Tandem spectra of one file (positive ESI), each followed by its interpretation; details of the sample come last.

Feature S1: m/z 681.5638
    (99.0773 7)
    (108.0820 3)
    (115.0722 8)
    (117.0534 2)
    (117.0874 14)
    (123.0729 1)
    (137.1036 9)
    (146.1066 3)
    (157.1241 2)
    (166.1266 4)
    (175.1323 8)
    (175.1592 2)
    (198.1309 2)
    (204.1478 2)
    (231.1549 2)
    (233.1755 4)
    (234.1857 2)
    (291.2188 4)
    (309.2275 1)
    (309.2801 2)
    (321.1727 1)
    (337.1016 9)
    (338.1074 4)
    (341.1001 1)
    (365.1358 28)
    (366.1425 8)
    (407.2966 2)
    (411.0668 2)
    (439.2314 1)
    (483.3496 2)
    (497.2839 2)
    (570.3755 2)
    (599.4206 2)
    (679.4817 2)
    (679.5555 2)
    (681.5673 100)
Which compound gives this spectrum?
By mass alone: 117.0534 C5H9O3+, 108.0820 C7H10N+. No formula scored well. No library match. Retention 6.9 min.

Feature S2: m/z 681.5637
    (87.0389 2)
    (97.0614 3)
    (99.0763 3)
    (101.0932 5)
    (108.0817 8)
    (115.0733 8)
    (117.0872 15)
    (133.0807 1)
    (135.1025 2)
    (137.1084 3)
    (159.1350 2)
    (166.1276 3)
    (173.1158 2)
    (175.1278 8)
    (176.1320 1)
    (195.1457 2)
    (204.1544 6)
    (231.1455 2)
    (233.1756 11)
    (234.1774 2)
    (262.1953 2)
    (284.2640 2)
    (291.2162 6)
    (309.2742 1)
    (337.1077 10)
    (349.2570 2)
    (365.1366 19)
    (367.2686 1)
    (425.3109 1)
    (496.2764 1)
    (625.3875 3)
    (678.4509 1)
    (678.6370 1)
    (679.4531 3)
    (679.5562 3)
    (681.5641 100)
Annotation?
By mass alone: 137.1084 C8H13N2+, 108.0817 C7H10N+. No formula scored well. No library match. Retention 7.0 min.

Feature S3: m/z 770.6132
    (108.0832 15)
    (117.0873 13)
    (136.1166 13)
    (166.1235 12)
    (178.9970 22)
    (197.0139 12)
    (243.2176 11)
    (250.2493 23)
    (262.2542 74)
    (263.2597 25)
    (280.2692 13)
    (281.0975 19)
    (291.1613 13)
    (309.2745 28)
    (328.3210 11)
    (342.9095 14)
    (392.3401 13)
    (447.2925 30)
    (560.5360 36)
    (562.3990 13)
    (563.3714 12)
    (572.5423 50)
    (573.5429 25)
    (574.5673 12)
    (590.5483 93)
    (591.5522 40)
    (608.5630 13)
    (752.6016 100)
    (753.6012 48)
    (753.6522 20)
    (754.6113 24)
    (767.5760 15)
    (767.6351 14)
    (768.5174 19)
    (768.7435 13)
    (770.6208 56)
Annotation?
Ion C44H84NO9+, likely [M+H]+ of C44H83NO9; structure open. Class: Sphingolipids. Confidence 0.89. Retention 7.0 min.
Assigned peaks: 166.1235 = C10H16NO+ | 250.2493 = C17H32N+ | 262.2542 = C18H32N+ | 309.2745 = C20H37O2+ | 328.3210 = C20H42NO2+ | 447.2925 = C23H43O8+ | 560.5360 = C37H70NO2+ | 572.5423 = C38H70NO2+ (C6H14O7 lost) | 590.5483 = C38H72NO3+ (C6H12O6 lost) | 608.5630 = C38H74NO4+ (C6H10O5 lost) | 752.6016 = C44H82NO8+ (H2O lost)

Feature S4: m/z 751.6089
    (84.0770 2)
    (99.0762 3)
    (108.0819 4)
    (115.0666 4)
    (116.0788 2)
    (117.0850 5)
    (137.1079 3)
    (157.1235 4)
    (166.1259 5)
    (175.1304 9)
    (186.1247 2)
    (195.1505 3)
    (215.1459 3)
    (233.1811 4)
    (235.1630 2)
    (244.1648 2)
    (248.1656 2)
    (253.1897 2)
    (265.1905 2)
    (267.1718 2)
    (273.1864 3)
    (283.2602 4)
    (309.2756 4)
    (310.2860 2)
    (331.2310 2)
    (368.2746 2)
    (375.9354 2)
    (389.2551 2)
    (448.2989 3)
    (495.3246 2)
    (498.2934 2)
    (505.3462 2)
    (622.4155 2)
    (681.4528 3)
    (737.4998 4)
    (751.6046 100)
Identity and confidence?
By mass alone: 137.1079 C8H13N2+, 108.0819 C7H10N+. No formula scored well. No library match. Retention 7.0 min.

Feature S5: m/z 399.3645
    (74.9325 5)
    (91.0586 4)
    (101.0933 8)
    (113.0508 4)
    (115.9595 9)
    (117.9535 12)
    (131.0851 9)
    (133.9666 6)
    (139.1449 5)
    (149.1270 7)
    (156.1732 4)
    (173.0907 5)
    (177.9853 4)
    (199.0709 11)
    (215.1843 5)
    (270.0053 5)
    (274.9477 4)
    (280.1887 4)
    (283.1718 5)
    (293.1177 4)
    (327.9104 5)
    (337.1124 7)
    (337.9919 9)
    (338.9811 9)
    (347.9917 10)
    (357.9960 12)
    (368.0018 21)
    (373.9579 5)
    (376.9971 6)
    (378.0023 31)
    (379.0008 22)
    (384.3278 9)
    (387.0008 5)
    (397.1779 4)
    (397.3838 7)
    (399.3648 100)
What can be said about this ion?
Tentative composition C28H47O+. A better scan would help confirm this. Retention 7.0 min.

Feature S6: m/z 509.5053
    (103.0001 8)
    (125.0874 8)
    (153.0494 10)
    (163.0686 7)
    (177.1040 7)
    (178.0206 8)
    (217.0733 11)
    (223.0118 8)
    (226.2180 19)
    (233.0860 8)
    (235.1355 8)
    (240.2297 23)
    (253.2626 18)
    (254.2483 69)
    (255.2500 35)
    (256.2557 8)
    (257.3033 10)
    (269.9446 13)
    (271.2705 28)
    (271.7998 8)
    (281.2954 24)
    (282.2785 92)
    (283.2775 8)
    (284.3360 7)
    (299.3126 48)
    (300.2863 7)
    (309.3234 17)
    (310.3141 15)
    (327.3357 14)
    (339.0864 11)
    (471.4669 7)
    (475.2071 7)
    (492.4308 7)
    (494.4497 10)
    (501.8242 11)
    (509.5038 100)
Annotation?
Ion C32H65N2O2+, likely [M+H]+ of C32H64N2O2; structure open. Class: Fatty Acyls. A better scan would help confirm this. Confidence 0.87. Retention 7.0 min.
Assigned peaks: 240.2297 = C15H30NO+ | 253.2626 = C16H33N2+ | 254.2483 = C16H32NO+ | 271.2705 = C16H35N2O+ | 281.2954 = C18H37N2+ | 282.2785 = C18H36NO+ | 300.2863 = C18H38NO2+ | 309.3234 = C20H41N2+ | 327.3357 = C20H43N2O+ (C12H22O lost) | 509.5038 = C32H65N2O2+ precursor
Ranked candidates for C32H64N2O2 [M+H]+: N-[2-(tetradecanoylamino)ethyl]hexadecanamide, CCCCCCCCCCCCCCCC(=O)NCCNC(=O)CCCCCCCCCCCCC, p=0.41 | not listed, p=0.59

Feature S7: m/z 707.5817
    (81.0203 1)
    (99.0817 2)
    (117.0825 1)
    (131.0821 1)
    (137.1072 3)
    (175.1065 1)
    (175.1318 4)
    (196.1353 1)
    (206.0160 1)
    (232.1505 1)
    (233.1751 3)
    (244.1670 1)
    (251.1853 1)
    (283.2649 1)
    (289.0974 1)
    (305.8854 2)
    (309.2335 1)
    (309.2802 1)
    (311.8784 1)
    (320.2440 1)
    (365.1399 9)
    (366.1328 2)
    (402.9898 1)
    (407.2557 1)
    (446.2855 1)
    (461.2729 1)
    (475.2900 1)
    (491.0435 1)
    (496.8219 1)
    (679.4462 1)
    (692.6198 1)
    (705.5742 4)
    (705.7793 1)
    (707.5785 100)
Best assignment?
By mass alone: 137.1072 C8H13N2+, 99.0817 C6H11O+. No formula scored well. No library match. Retention 7.1 min.

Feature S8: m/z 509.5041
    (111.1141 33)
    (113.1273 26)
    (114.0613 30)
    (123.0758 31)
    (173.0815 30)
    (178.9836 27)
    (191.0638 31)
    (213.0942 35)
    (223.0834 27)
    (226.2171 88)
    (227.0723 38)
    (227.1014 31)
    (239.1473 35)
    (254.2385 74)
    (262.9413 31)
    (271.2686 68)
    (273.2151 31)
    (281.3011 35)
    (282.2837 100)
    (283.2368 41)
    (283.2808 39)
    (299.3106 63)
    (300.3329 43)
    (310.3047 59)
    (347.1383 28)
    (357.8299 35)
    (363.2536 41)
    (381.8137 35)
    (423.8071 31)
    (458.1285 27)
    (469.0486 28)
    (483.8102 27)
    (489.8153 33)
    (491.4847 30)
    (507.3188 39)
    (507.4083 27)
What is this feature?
Ion formula C32H65N2O2+; adduct and structure open. A better scan would help confirm this. Retention 7.1 min.

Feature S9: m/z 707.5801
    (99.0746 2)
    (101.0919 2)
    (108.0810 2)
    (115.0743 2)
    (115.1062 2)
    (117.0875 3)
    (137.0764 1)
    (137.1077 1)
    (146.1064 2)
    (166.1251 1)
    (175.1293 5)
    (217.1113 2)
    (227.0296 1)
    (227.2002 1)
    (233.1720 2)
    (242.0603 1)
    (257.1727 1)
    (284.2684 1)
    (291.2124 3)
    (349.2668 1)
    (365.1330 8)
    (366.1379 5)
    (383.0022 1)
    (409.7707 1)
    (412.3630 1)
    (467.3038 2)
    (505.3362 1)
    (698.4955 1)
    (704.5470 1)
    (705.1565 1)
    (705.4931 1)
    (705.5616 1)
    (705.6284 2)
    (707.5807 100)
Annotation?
By mass alone: 137.1077 C8H13N2+, 108.0810 C7H10N+. No formula scored well. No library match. Retention 7.1 min.

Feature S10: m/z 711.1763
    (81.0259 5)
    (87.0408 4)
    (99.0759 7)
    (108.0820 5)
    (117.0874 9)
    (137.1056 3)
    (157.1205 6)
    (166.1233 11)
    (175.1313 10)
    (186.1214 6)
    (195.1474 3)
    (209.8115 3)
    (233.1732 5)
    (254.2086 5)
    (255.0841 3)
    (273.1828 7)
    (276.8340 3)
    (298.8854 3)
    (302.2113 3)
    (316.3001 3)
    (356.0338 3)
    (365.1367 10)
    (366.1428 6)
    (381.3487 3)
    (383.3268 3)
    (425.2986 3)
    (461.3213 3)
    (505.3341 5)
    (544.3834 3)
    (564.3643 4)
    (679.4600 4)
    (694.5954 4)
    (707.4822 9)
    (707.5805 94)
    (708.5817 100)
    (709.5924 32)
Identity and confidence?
By mass alone: 166.1233 C10H16NO+, 108.0820 C7H10N+. No formula scored well. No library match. Retention 7.2 min.

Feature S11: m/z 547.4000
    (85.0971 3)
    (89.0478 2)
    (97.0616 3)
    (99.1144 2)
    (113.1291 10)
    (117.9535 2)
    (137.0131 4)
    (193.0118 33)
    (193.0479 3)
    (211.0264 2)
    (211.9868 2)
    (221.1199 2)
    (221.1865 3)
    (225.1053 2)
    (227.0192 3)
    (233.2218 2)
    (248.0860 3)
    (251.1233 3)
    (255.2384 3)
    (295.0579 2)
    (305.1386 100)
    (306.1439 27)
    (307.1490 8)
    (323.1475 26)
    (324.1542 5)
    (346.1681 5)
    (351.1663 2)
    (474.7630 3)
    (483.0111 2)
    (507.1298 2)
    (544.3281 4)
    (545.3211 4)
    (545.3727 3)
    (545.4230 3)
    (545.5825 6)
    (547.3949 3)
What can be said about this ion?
Ion C33H55O6+, likely [M+H]+ of C33H54O6; structure open. Class: Benzene and substituted derivatives. Confidence 0.93. Retention 7.2 min.
Assigned peaks: 193.0118 = C9H5O5+ | 305.1386 = C17H21O5+ | 323.1475 = C17H23O6+ | 547.3949 = C33H55O6+ precursor
Ranked candidates for C33H54O6 [M+H]+: Tris(2-ethylhexyl)trimellitate, CCCCC(CC)COC(=O)c1ccc(C(=O)OCC(CC)CCCC)c(C(=O)OCC(CC)CCCC)c1, p=0.30 | trioctyl benzene-1,2,4-tricarboxylate, CCCCCCCCOC(=O)c1ccc(C(=O)OCCCCCCCC)c(C(=O)OCCCCCCCC)c1, p=0.14 | tris(6-methylheptyl) benzene-1,2,4-tricarboxylate, CC(C)CCCCCOC(=O)c1ccc(C(=O)OCCCCCC(C)C)c(C(=O)OCCCCCC(C)C)c1, p=0.09 | trioctan-2-yl benzene-1,2,4-tricarboxylate, CCCCCCC(C)OC(=O)c1ccc(C(=O)OC(C)CCCCCC)c(C(=O)OC(C)CCCCCC)c1, p=0.04 | not listed, p=0.43

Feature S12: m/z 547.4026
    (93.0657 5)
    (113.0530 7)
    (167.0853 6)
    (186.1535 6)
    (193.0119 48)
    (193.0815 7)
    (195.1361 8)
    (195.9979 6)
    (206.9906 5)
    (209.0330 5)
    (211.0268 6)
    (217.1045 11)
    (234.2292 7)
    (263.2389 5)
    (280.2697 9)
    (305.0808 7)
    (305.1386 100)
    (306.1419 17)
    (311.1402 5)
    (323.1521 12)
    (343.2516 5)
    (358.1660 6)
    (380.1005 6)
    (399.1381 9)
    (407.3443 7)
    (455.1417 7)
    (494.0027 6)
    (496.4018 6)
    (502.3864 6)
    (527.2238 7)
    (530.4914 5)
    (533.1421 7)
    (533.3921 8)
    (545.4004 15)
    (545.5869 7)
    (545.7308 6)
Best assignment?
Ion C33H55O6+, likely [M+H]+ of C33H54O6; structure open. Class: Benzene and substituted derivatives. Confidence 0.76. Retention 7.2 min.
Assigned peaks: 167.0853 = C13H11+ | 193.0119 = C9H5O5+ | 195.1361 = C12H19O2+ | 217.1045 = C10H17O5+ | 305.1386 = C17H21O5+
Ranked candidates for C33H54O6 [M+H]+: Tris(2-ethylhexyl)trimellitate, CCCCC(CC)COC(=O)c1ccc(C(=O)OCC(CC)CCCC)c(C(=O)OCC(CC)CCCC)c1, p=0.22 | trioctyl benzene-1,2,4-tricarboxylate, CCCCCCCCOC(=O)c1ccc(C(=O)OCCCCCCCC)c(C(=O)OCCCCCCCC)c1, p=0.10 | not listed, p=0.68

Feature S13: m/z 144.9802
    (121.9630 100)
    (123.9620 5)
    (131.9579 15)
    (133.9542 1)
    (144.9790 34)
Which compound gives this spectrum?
Likely inorganic or metal-containing ion. A better scan would help confirm this. Confidence 0.58. Retention 7.3 min.

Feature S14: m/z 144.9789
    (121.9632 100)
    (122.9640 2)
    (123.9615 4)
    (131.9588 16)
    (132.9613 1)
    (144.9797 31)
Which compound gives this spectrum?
Likely inorganic or metal-containing ion. A better scan would help confirm this. Confidence 0.72. Retention 7.3 min.

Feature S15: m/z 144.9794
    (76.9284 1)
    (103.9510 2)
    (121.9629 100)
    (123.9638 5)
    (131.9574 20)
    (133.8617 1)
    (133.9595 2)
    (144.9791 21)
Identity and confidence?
Likely inorganic or metal-containing ion. A better scan would help confirm this. Confidence 0.63. Retention 7.3 min.

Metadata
Source: Homo sapiens
Acquired on: maXis
Material: skin
Clinical group: healthy
Study: DrugMetabolism
Repository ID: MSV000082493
